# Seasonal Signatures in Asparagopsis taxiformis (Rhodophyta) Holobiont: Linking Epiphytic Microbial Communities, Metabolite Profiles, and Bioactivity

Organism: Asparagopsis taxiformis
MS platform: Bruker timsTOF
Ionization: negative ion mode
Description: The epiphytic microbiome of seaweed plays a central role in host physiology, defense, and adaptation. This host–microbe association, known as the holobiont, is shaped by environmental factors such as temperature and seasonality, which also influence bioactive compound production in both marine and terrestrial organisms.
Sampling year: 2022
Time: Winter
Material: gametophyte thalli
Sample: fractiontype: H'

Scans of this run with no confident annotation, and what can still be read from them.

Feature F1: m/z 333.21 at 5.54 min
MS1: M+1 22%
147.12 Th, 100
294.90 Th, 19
Ion formula probably C17H33O4S-. This scan alone may not settle the call. Confidence 0.70.

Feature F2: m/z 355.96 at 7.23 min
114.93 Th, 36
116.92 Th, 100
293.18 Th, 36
Reads as multiply charged ion. Another ion of the same compound would help confirm this. Confidence 0.90.

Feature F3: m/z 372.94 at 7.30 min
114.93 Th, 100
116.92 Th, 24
Reads as multiply charged ion. Another ion of the same compound would help confirm this. Confidence 0.90.
